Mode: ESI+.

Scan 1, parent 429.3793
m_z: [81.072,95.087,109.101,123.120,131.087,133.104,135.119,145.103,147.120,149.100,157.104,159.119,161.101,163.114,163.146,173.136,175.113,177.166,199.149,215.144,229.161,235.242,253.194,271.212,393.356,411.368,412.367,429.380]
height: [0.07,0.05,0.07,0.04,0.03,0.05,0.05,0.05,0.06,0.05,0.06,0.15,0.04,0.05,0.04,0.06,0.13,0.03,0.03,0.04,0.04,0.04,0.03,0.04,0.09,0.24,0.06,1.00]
ion: ["C6H9+","C7H11+","C8H13+",null,"C10H11+",null,"C10H15+","C11H13+",null,null,null,"C12H15+",null,"C11H15O+",null,null,"C12H15O+","C13H21+","C15H19+","C15H19O+","C16H21O+","C17H31+",null,null,"C29H45+ (loss of 2 H2O)","C29H47O+ (loss of H2O)",null,null]
-> [M+H]+ of C29H48O2; a weak lead is CCC(CCC(C)C1CCC2C3C(=O)C=C4CC(O)CCC4(C)C3CCC12C)C(C)C or something close to it. RT 9.4 min.
Candidates for C29H48O2 [M+H]+, with the chance of each: CCC(CCC(C)C1CCC2C3C(=O)C=C4CC(O)CCC4(C)C3CCC12C)C(C)C: 0.35; CCC(CCC(C)C1CCC2C3C(C=O)=C4CC(O)CCC4(C)C3CCC12C)C(C)C: 0.07; Stigmastane-3,6-dione, CCC(CCC(C)C1CCC2C3CC(=O)C4CC(=O)CCC4(C)C3CCC12C)C(C)C: 0.05; something else: 0.53

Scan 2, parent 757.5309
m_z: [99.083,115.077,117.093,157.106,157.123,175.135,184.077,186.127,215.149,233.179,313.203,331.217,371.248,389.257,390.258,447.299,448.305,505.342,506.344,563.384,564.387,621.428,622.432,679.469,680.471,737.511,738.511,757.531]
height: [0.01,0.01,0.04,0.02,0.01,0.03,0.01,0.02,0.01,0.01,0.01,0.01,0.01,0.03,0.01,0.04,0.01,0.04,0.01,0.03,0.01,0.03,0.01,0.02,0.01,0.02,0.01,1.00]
ion: ["C6H11O+","C6H11O2+","C6H13O2+",null,"C9H17O2+",null,"C12H10NO+",null,null,null,null,null,null,null,null,null,null,null,null,null,null,null,null,null,null,null,null,"precursor"]
-> Best ion formula, uncertain: C42H75N2NaO6P+. Another ion of the same compound would help confirm this. RT 9.4 min.

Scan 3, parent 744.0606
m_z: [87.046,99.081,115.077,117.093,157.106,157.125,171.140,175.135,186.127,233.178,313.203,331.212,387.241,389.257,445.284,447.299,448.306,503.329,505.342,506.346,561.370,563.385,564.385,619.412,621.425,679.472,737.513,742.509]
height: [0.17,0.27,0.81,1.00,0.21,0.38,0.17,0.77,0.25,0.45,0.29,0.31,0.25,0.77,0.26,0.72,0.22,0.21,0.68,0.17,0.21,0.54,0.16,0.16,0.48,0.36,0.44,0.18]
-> Small ions: 157.125 C9H17O2+, 117.093 C6H13O2+, 87.046 C4H7O2+. No formula scored well. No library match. RT 9.5 min.

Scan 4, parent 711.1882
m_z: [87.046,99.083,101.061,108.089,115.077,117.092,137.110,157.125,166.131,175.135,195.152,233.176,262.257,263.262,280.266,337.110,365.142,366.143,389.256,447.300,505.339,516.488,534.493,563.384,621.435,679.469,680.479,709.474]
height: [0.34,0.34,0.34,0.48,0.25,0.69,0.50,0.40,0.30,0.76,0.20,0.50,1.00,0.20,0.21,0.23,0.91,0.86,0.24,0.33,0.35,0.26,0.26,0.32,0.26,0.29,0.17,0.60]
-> Small ions: 137.110 C8H13N2+, 115.077 C6H11O2+, 99.083 C6H11O+, 87.046 C4H7O2+. No formula scored well. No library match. RT 9.5 min.

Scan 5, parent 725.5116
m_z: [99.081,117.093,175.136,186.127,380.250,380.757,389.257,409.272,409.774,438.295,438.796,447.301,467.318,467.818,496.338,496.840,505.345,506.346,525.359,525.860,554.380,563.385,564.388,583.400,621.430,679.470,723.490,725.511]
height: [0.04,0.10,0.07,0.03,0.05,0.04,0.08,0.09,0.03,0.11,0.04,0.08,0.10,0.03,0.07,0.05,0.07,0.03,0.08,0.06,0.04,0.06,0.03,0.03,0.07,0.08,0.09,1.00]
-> Neutral losses: C2H6O to 679.470. Small ions: 117.093 C6H13O2+. No formula scored well. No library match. RT 9.5 min.

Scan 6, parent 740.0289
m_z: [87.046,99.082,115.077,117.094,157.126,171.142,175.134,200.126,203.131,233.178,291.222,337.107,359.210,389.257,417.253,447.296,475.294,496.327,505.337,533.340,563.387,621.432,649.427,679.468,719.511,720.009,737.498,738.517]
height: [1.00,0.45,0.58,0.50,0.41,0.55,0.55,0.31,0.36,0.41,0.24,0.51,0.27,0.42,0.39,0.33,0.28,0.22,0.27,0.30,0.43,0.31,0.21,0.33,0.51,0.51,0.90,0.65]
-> Small ions: 115.077 C6H11O2+, 87.046 C4H7O2+. No formula scored well. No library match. RT 9.6 min.

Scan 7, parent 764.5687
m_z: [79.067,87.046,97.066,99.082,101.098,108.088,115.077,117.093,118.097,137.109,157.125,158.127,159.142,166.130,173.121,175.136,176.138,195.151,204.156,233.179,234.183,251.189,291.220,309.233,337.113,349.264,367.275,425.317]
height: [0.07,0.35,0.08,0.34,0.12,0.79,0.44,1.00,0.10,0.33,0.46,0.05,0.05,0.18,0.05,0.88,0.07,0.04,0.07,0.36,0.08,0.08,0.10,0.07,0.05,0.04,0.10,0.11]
ion: [null,"C4H7O2+","C6H9O+","C6H11O+","C6H13O+",null,"C6H11O2+","C6H13O2+",null,null,null,null,null,null,null,null,null,null,null,null,null,null,null,null,null,null,null,"C25H46O3P+"]
-> Best ion formula, uncertain: C44H79NO7P+. A better scan would help confirm this. RT 9.6 min.

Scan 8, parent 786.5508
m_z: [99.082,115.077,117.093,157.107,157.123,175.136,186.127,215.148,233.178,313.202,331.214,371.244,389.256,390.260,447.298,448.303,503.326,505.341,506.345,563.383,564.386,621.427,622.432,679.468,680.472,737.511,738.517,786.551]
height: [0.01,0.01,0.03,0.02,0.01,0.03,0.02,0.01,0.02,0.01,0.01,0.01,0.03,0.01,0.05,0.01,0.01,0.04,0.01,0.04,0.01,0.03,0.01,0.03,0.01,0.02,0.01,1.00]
ion: ["C6H11O+","C6H11O2+","C6H13O2+",null,"C9H17O2+",null,null,null,null,null,null,null,null,null,"C25H45NaO3P+",null,null,null,null,null,null,null,null,null,null,null,null,"precursor"]
-> A weak lead: PC O-36:6, C44H78NO7P, [M+Na]+. Another ion of the same compound would help confirm this. RT 9.7 min.

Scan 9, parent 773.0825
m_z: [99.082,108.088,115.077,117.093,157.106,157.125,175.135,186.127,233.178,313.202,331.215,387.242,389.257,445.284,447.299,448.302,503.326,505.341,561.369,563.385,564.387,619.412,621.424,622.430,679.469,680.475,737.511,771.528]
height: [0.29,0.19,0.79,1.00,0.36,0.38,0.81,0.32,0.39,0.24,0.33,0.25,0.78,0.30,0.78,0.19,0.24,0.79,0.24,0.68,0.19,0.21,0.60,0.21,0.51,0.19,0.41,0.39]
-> Small ions: 157.125 C9H17O2+. No formula scored well. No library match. RT 9.7 min.

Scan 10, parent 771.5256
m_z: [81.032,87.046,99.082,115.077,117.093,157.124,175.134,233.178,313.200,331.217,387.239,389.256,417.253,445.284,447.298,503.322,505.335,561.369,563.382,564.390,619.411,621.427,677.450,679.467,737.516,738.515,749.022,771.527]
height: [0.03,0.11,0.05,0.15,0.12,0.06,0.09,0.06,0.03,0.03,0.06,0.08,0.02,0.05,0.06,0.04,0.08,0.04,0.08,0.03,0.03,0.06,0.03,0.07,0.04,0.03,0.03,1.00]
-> Small ions: 87.046 C4H7O2+. No formula scored well. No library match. RT 9.7 min.

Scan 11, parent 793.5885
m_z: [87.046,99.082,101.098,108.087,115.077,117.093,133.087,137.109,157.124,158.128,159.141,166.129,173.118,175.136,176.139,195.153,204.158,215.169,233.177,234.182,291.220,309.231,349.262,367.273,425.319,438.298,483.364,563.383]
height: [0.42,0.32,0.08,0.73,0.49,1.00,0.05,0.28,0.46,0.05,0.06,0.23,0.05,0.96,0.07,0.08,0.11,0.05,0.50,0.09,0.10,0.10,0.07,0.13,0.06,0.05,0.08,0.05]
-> Small ions: 137.109 C8H13N2+, 87.046 C4H7O2+. No formula scored well. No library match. RT 9.8 min.

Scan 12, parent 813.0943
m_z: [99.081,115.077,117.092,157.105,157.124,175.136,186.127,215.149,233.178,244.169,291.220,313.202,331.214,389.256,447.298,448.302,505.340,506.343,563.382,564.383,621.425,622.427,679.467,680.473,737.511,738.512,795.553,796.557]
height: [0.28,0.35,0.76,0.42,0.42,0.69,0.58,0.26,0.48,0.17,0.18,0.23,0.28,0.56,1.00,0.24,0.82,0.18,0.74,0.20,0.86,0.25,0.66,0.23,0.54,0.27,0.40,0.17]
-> No formula scored well. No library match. RT 9.8 min.

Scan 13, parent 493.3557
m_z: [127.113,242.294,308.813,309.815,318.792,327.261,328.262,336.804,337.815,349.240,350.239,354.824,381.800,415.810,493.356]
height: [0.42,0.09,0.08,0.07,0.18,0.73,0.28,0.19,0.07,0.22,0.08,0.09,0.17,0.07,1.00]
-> Best ion formula, uncertain: C27H50NaO6+. A better scan would help confirm this. RT 9.9 min.

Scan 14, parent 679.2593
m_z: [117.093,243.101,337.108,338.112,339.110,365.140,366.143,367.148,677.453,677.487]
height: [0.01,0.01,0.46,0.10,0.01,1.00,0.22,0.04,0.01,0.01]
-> Candidate ion formulas, none certain: C33H43O15+, score 0.40. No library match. RT 9.9 min.

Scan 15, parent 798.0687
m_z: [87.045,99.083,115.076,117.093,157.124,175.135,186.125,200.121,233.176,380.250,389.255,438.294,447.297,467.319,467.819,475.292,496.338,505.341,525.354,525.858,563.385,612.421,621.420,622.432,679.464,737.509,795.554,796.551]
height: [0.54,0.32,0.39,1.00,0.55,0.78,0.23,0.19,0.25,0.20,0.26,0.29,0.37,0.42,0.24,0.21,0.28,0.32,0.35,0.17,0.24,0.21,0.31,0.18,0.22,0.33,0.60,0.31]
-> Small ions: 99.083 C6H11O+, 87.045 C4H7O2+. No formula scored well. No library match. RT 10.0 min.

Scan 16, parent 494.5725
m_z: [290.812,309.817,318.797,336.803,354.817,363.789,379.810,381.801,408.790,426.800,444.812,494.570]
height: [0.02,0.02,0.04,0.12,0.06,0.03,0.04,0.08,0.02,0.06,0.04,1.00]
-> Reads as inorganic or metal-containing ion. RT 10.0 min.

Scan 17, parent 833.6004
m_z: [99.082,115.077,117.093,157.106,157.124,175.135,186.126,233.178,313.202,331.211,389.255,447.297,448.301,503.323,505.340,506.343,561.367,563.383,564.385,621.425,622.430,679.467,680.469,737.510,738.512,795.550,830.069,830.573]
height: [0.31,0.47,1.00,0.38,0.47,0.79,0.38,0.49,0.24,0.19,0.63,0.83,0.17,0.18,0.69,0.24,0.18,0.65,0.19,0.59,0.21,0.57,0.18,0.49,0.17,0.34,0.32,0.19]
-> No formula scored well. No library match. RT 10.1 min.

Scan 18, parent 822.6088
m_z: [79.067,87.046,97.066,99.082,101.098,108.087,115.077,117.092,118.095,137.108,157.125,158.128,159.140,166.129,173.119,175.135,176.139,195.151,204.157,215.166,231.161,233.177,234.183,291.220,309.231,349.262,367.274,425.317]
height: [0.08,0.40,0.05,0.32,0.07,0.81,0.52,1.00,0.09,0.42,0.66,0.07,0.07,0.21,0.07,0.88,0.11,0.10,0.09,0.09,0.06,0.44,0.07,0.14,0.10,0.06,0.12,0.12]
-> Small ions: 159.140 C9H19O2+, 87.046 C4H7O2+. No formula scored well. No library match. RT 10.1 min.

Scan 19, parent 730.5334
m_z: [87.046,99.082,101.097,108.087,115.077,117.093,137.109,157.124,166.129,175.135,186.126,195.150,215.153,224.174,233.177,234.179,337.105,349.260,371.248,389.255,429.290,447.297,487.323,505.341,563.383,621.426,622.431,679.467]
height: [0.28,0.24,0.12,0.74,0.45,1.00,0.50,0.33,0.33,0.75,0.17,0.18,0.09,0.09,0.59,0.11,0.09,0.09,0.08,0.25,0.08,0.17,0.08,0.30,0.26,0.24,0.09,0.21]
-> Small ions: 137.109 C8H13N2+, 87.046 C4H7O2+. No formula scored well. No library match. RT 10.2 min.

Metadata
Organism or sample type: Homo sapiens
MS platform: maXis
Preparation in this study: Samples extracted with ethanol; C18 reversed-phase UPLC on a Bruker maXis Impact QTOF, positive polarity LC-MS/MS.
Method: C18 RP-UPLC maXis Impact positive mode
Clinical group: healthy late preterm infant
Material: oral cavity swab
Tags: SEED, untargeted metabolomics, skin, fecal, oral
